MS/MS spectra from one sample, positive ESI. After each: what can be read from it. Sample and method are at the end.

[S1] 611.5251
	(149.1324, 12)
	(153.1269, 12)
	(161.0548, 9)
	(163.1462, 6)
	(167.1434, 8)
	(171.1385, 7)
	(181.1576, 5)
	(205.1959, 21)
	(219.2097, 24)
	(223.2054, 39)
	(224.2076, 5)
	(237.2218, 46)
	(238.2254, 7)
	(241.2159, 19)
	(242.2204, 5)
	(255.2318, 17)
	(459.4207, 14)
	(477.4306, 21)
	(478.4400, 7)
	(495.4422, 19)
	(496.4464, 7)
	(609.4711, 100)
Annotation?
Best ion formula, uncertain: C37H71O6+. Likely class: Fatty Acyls. Estimated probability 0.70. Retention 7.4 min.
Peak formulas, by exact mass: 495.4422 C31H59O4+ loss of C6H12O2; 477.4306 C31H57O3+ loss of C6H14O3; 255.2318 C16H31O2+; 241.2159 C15H29O2+; 237.2218 C16H29O+; 223.2054 C15H27O+; 219.2097 C16H27+; 181.1576 C12H21O+; 171.1385 C10H19O2+; 167.1434 C11H19O+; 153.1269 C10H17O+; 149.1324 C11H17+

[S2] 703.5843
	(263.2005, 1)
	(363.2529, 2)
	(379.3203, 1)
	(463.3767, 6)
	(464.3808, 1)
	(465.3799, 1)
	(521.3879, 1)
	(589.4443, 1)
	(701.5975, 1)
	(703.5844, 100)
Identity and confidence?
Best ion formula, uncertain: C42H80NaO6+. This scan alone may not settle the call. Estimated probability 0.80. Retention 7.9 min.
Peak formulas, by exact mass: 703.5844 C42H80NaO6+ precursor; 589.4443 C34H62NaO6+ loss of C8H18; 379.3203 C24H43O3+; 363.2529 C22H35O4+; 263.2005 C17H27O2+

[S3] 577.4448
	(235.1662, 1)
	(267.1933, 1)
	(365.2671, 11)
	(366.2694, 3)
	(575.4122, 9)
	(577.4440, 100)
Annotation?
Best ion formula, uncertain: C33H62NaO6+. Estimated probability 0.52. Retention 7.8 min.
Peak formulas, by exact mass: 577.4440 C33H62NaO6+ precursor; 267.1933 C14H28NaO3+; 235.1662 C13H24NaO2+

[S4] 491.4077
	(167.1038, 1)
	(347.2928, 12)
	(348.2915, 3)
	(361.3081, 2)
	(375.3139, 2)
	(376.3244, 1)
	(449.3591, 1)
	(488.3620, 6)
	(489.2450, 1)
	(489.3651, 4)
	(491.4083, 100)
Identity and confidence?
Ion formula C29H56NaO4+; adduct and structure open. This ion alone may not settle the call. Retention 7.4 min.

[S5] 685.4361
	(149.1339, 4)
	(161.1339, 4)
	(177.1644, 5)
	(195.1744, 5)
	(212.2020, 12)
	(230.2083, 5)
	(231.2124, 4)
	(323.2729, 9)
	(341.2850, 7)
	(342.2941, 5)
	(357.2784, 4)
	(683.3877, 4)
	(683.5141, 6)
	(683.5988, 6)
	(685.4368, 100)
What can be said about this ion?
Best ion formula, uncertain: C42H63NaO4P+. This ion alone may not settle the call. Retention 7.8 min.

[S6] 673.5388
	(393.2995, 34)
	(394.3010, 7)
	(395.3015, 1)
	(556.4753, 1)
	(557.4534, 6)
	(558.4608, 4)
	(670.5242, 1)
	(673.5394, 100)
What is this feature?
Best ion formula, uncertain: C40H74NaO6+. Estimated probability 0.71. Retention 7.7 min.
Peak formulas, by exact mass: 673.5394 C40H74NaO6+ precursor; 557.4534 C34H62NaO4+ loss of C6H12O2; 393.2995 C24H41O4+

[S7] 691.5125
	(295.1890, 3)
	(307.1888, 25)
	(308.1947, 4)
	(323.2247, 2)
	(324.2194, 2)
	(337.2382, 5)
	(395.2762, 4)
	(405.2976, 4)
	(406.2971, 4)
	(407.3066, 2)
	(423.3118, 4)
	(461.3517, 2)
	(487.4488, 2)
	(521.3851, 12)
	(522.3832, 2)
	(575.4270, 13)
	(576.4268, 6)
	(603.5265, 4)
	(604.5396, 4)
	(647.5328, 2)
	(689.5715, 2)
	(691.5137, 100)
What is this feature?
Best ion formula, uncertain: C39H72NaO8+. This scan alone may not settle the call. Estimated probability 0.71. Retention 7.9 min.
Peak formulas, by exact mass: 691.5137 C39H72NaO8+ precursor; 575.4270 C33H60NaO6+ loss of C6H12O2; 521.3851 C31H53O6+ loss of C8H19NaO2; 423.3118 C25H43O5+; 395.2762 C21H40NaO5+; 337.2382 C20H33O4+; 295.1890 C17H27O4+

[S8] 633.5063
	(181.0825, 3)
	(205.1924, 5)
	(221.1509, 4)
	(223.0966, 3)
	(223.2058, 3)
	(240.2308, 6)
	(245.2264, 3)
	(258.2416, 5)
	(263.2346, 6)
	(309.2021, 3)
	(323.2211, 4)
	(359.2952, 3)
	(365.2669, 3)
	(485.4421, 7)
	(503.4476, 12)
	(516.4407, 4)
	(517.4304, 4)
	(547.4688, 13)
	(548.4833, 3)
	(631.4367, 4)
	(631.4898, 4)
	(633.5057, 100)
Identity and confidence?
Best ion formula, uncertain: C37H70NaO6+. This scan alone may not settle the call. Retention 7.4 min.

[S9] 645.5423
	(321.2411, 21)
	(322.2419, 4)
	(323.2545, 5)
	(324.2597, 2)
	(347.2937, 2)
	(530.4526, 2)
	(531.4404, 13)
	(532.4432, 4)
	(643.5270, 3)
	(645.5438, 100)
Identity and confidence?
Best ion formula, uncertain: C39H74NaO5+. Retention 7.9 min.
Peak formulas, by exact mass: 645.5438 C39H74NaO5+ precursor; 347.2937 C23H39O2+; 323.2545 C18H36NaO3+; 321.2411 C20H33O3+

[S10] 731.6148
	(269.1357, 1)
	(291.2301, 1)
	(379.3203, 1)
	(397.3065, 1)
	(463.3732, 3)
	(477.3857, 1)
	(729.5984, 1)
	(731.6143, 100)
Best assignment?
Best ion formula, uncertain: C44H84NaO6+. Estimated probability 0.51. Retention 8.0 min.
Peak formulas, by exact mass: 731.6143 C44H84NaO6+ precursor; 463.3732 C27H52NaO4+; 379.3203 C24H43O3+; 269.1357 C12H22NaO5+

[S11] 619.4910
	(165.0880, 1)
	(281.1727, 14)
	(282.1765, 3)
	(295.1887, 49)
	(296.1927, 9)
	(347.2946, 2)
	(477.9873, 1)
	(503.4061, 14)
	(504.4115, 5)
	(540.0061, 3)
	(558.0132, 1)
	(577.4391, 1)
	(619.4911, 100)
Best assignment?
Best ion formula, uncertain: C36H68NaO6+. This scan alone may not settle the call. Estimated probability 0.78. Retention 7.8 min.
Peak formulas, by exact mass: 619.4911 C36H68NaO6+ precursor; 503.4061 C30H56NaO4+ loss of C6H12O2; 281.1727 C14H26NaO4+

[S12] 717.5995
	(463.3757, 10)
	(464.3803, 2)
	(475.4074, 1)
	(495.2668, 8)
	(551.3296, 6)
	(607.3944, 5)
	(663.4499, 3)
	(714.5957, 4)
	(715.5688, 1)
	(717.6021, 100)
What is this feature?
Best ion formula, uncertain: C43H82NaO6+. This scan alone may not settle the call. Retention 7.8 min.

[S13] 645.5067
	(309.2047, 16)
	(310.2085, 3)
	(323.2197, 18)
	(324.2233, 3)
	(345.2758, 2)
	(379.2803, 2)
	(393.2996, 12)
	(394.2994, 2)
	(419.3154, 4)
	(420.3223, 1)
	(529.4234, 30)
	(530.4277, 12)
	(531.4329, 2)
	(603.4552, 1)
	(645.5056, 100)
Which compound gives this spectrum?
Best ion formula, uncertain: C38H70NaO6+. This scan alone may not settle the call. Estimated probability 0.76. Retention 7.9 min.
Peak formulas, by exact mass: 645.5056 C38H70NaO6+ precursor; 529.4234 C32H58NaO4+ loss of C6H12O2; 419.3154 C26H43O4+; 393.2996 C24H41O4+; 379.2803 C21H40NaO4+; 345.2758 C21H38NaO2+; 309.2047 C18H29O4+

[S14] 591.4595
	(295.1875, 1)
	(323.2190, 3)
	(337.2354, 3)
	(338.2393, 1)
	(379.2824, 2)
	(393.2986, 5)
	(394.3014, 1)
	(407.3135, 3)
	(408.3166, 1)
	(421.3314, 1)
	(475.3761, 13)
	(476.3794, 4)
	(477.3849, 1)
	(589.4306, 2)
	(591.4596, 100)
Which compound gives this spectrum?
Best ion formula, uncertain: C34H64NaO6+. This ion alone may not settle the call. Estimated probability 0.73. Retention 7.4 min.
Peak formulas, by exact mass: 591.4596 C34H64NaO6+ precursor; 475.3761 C28H52NaO4+ loss of C6H12O2; 421.3314 C26H45O4+ loss of C8H19NaO2; 323.2190 C17H32NaO4+; 295.1875 C15H28NaO4+

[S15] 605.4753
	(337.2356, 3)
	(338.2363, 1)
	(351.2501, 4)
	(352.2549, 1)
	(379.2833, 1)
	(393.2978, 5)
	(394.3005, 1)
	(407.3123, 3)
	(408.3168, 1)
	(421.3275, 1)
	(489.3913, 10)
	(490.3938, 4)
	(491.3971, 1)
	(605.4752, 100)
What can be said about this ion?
Best ion formula, uncertain: C35H66NaO6+. Estimated probability 0.61. Retention 7.7 min.
Peak formulas, by exact mass: 605.4752 C35H66NaO6+ precursor; 489.3913 C29H54NaO4+ loss of C6H12O2; 421.3275 C24H46NaO4+ loss of C11H20O2; 407.3123 C23H44NaO4+ loss of C12H22O2; 379.2833 C23H39O4+; 351.2501 C19H36NaO4+

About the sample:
Instrument: maXis
Material: synthetic acyl ester mixture with fatty acid C6:0
Run type: standard
Method: LC-MS/MS, maXis Q-ToF, positive mode
Data set: Synthetic mixtures of acyl esters
Repository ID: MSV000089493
